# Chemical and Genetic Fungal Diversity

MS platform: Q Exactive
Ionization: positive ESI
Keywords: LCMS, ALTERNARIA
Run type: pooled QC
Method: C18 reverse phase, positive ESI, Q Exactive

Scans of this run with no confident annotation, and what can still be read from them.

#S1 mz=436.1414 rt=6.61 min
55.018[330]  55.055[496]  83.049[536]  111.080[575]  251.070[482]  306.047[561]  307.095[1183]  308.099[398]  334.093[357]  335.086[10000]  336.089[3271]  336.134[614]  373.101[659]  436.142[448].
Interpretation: Low-mass fragments fit 111.080 C7H11O+, 83.049 C5H7O+. No formula scored well. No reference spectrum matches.

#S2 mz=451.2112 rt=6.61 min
55.055[1969](C4H7+)  57.070[3765](C4H9+)  69.070[5361](C5H9+)  93.070[8643](C7H9+)  101.060[1587](C5H9O2+)  107.086[2063](C8H11+)  121.065[10000](C8H9O+)  135.117[1604](C10H15+)  159.117[2288](C12H15+)  177.127[4927](C12H17O+)  236.089[2900]  257.188[1425]  434.266[1733]  451.210[8428](precursor).
Interpretation: Tentative composition C27H31O6+.

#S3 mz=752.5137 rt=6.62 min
57.070[4597](C4H9+ (piece *C(C)(C)C))  87.044[2720](C4H7O2+)  89.060[10000](C4H9O2+ (piece *CCOCCO))  121.065[1517](C8H9O+)  131.070[1063](C6H11O3+)  133.086[6895](C6H13O3+ (piece *CCOCCOCCO))  147.080[1139](C10H11O+)  165.091[901](C10H13O2+)  175.097[761](C8H15O4+)  177.112[2410](C8H17O4+ (piece *CCOCCOCCOCCO))  233.190[2524](C16H25O+ (piece *CCOc1ccc(C(C)(C)CC(C)(C)C)cc1))  277.216[3196](C18H29O2+ (piece *CCOCCOc1ccc(C(C)(C)CC(C)(C)C)cc1))  735.488[804](C38H71O13+ loss of NH3)  752.514[1057](precursor).
Interpretation: [M+NH4]+ of C38H70O13, probably CC(C)(C)CC(C)(C)c1ccc(OCCOCCOCCOCCOCCOCCOCCOCCOCCOCCOCCOCCO)cc1. Likely class: Benzene and substituted derivatives.
Candidates for C38H70O13 [M+NH4]+, with the chance of each: 74% CC(C)(C)CC(C)(C)c1ccc(OCCOCCOCCOCCOCCOCCOCCOCCOCCOCCOCCOCCO)cc1; 4% CCCCCCCCc1ccc(OCCOCCOCCOCCOCCOCCOCCOCCOCCOCCOCCOCCO)cc1; 22% other
